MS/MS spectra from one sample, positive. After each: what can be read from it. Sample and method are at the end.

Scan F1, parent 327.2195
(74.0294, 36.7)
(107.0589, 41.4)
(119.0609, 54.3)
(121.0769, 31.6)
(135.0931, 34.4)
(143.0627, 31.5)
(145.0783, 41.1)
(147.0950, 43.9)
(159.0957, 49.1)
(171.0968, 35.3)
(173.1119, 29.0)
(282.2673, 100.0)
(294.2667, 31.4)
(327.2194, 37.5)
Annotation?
By mass alone: 119.0609 C7H7N2+. Formula: undetermined. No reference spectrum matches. Retention 309 s.

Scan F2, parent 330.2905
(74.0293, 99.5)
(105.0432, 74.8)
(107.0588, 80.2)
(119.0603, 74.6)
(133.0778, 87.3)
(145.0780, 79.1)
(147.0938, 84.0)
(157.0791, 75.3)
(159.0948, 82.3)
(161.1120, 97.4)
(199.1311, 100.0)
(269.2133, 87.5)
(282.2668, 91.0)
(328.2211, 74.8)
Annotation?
By mass alone: 119.0603 C7H7N2+. Formula: undetermined. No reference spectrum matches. Retention 312 s.

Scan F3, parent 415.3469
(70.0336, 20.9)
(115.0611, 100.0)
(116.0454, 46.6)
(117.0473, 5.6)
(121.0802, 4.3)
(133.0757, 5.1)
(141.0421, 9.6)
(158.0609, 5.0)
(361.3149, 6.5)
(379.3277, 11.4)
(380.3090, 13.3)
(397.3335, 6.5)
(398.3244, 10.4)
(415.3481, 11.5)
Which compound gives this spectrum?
Losses from the precursor: H2O + NH3 to 380.3090. Formula: undetermined. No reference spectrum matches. Retention 314 s.

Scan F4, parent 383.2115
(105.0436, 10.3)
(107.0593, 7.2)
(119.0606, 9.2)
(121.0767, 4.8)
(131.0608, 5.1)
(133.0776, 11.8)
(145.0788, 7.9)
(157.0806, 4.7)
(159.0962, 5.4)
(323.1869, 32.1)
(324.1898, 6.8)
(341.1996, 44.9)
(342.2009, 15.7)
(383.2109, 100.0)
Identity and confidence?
Losses from the precursor: C2H2O to 341.1996. By mass alone: 131.0608 C8H7N2+, 119.0606 C7H7N2+. Formula: undetermined. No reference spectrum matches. Retention 316 s.

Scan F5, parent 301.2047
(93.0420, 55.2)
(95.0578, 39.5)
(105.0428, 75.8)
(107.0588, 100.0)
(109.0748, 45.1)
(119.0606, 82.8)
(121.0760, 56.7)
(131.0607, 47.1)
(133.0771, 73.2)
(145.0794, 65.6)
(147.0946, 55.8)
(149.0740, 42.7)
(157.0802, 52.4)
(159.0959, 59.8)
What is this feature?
Formula: undetermined. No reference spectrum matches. Retention 317 s.

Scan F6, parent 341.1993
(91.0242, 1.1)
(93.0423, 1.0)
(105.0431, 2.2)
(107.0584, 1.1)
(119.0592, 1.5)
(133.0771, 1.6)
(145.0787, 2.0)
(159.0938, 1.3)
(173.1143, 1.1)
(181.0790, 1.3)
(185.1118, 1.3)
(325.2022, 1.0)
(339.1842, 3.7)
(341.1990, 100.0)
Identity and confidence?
Formula: undetermined. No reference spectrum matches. Retention 318 s.

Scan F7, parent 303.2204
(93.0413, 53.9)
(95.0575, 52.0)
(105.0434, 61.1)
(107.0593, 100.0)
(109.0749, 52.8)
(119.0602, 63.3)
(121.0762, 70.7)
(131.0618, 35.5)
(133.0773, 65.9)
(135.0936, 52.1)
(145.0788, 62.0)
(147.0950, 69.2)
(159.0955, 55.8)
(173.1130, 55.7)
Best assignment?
Formula: undetermined. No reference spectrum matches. Retention 322 s.

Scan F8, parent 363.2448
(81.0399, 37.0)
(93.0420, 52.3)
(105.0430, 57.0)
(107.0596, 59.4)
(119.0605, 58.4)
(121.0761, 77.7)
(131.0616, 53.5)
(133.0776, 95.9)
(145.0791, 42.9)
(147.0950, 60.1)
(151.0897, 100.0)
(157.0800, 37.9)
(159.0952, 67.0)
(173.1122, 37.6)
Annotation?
By mass alone: 119.0605 C7H7N2+. Formula: undetermined. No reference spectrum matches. Retention 322 s.

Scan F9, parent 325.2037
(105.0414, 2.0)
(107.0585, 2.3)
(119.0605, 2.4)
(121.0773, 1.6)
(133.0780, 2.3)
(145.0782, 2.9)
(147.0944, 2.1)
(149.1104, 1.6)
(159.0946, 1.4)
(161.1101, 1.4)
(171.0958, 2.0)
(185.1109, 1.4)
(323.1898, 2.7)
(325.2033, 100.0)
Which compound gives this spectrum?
By mass alone: 119.0605 C7H7N2+. Formula: undetermined. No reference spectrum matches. Retention 323 s.

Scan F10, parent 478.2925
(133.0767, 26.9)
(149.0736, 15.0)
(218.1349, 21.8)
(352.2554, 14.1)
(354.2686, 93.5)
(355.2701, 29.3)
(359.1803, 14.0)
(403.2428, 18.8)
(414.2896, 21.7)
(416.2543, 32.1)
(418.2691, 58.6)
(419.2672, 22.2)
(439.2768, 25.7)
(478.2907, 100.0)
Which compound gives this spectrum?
Formula: undetermined. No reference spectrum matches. Retention 328 s.

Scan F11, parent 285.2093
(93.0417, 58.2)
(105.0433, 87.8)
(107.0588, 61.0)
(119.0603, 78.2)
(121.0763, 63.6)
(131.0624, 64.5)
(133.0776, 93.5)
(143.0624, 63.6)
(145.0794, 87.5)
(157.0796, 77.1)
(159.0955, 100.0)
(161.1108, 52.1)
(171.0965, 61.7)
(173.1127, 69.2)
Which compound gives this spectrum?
By mass alone: 119.0603 C7H7N2+. Formula: undetermined. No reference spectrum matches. Retention 332 s.

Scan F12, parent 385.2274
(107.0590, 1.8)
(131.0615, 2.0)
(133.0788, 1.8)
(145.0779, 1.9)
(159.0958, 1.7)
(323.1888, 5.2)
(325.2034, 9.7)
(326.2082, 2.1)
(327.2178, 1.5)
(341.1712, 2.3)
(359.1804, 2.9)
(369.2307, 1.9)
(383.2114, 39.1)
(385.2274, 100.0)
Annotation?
Formula candidates: C17H39O5P2+, score 0.16. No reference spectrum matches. Retention 334 s.

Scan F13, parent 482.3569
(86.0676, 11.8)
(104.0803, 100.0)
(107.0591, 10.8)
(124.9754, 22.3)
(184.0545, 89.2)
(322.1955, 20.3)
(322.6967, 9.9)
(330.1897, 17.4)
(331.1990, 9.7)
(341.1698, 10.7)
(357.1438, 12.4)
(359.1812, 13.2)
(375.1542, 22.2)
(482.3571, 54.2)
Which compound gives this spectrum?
Formula: undetermined. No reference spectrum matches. Retention 336 s.

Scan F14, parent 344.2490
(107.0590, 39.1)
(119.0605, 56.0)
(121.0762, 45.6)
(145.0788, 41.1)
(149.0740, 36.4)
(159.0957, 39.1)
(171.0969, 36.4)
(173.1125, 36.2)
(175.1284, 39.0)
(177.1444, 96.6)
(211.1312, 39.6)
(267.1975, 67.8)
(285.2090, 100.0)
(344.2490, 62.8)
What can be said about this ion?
By mass alone: 119.0605 C7H7N2+. Formula: undetermined. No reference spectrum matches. Retention 338 s.

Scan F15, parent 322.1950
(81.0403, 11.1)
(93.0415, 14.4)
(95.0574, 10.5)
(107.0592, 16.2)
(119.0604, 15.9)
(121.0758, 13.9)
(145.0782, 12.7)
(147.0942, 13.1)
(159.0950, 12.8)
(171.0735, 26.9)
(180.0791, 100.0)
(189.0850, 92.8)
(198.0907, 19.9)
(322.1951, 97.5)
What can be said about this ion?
By mass alone: 119.0604 C7H7N2+. Formula: undetermined. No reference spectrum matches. Retention 339 s.

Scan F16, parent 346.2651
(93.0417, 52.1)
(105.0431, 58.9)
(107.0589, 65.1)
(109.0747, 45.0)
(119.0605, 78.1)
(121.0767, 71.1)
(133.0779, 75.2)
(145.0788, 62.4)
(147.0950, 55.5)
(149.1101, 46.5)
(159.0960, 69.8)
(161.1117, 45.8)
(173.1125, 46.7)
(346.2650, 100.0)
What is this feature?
By mass alone: 119.0605 C7H7N2+. Formula: undetermined. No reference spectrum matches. Retention 346 s.

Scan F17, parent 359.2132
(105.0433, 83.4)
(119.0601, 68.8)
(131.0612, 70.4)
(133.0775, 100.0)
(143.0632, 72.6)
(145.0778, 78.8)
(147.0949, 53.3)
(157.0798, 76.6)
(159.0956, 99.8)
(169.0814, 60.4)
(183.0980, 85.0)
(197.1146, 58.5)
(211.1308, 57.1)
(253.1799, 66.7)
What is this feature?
By mass alone: 119.0601 C7H7N2+. Formula: undetermined. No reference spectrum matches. Retention 347 s.

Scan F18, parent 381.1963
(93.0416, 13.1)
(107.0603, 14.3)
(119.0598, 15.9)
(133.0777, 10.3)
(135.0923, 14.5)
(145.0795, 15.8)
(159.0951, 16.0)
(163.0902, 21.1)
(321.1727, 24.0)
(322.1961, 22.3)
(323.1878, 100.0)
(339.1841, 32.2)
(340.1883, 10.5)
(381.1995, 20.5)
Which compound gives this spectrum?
Losses from the precursor: C2H2O to 339.1841. By mass alone: 135.0923 C8H11N2+, 119.0598 C7H7N2+, 107.0603 C6H7N2+. Formula: undetermined. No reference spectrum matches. Retention 348 s.

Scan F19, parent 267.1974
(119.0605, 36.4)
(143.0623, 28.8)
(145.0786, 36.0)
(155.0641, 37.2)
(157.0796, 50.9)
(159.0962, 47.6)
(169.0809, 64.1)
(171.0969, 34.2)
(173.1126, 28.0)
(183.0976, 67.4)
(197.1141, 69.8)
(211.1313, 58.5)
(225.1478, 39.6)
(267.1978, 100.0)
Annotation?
Formula: undetermined. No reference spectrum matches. Retention 349 s.

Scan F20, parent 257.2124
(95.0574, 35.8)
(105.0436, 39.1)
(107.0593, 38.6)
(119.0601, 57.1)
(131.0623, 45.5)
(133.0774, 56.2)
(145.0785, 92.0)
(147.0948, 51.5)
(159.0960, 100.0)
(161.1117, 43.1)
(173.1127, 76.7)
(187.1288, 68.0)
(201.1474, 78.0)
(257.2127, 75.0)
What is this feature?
Formula: undetermined. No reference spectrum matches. Retention 349 s.

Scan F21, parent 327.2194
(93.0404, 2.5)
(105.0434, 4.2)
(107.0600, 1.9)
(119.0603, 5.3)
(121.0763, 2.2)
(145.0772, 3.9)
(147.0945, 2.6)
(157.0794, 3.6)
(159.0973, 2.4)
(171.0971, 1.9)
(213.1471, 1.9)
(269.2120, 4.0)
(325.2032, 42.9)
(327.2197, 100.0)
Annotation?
By mass alone: 119.0603 C7H7N2+. Formula: undetermined. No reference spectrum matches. Retention 355 s.

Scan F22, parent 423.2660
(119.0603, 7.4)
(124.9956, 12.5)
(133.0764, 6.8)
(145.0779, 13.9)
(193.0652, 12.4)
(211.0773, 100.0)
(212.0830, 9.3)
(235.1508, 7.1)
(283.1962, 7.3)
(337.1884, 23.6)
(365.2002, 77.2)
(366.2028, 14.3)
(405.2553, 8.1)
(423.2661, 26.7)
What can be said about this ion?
Ion formula probably C26H35N2O3+. A better scan would help confirm this. Retention 356 s.

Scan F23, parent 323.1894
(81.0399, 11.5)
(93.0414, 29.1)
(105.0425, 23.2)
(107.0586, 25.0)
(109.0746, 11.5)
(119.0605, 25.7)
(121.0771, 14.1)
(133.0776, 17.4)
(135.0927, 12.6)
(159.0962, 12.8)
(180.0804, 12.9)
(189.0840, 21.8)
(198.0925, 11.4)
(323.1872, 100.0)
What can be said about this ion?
By mass alone: 119.0605 C7H7N2+. Formula: undetermined. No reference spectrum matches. Retention 357 s.

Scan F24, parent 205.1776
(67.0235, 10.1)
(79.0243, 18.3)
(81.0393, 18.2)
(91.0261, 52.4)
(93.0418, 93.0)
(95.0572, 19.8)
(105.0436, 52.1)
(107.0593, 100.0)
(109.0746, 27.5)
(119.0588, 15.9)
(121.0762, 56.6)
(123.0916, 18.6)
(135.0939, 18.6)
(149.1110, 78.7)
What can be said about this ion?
Formula: undetermined. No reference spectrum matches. Retention 357 s.

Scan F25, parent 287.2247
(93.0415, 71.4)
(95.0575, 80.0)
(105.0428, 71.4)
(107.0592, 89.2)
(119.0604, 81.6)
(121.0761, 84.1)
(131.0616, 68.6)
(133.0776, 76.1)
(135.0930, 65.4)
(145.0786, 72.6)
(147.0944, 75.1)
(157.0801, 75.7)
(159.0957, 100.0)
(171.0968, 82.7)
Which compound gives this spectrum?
By mass alone: 119.0604 C7H7N2+. Formula: undetermined. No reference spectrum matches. Retention 358 s.

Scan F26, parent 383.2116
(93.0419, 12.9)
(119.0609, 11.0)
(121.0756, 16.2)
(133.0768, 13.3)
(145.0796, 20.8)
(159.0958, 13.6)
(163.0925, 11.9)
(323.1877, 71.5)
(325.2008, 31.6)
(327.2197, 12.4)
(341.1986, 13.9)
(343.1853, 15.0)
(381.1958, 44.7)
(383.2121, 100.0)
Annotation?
By mass alone: 119.0609 C7H7N2+. Formula: undetermined. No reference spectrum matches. Retention 358 s.

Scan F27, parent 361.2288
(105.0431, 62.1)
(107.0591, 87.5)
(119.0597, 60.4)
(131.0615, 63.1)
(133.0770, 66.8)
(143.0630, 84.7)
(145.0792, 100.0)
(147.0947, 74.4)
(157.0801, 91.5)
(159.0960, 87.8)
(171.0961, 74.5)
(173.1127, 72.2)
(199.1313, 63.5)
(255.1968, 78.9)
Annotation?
Formula: undetermined. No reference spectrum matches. Retention 361 s.

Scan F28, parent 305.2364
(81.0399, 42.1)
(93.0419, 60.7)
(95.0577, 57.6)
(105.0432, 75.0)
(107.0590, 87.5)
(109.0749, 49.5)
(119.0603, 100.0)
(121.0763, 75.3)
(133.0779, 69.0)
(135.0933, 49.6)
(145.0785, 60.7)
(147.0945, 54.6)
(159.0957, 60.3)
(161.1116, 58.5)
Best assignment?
Formula: undetermined. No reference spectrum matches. Retention 372 s.

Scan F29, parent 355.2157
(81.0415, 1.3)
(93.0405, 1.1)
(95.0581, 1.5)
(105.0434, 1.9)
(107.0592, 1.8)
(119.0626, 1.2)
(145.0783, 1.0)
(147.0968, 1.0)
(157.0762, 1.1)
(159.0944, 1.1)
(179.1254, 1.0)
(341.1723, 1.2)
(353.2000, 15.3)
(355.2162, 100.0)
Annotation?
Formula: undetermined. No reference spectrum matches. Retention 373 s.

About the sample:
Sample origin: Sarcophyton glaucum
Acquired on: maXis
Study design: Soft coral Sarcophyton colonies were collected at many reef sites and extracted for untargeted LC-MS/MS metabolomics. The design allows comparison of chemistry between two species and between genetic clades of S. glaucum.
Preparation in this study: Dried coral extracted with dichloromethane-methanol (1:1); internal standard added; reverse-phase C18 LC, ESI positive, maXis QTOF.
This injection: genotype: clade F; material: soft coral tissue, dried; latitude and longitude as deposited: 6.98 N, 134.22 E; method: C18 reverse phase, ESI positive, maXis; extract: dichloromethane-methanol (1:1)
Project: Sarcophyton coral samples from Palau
Repository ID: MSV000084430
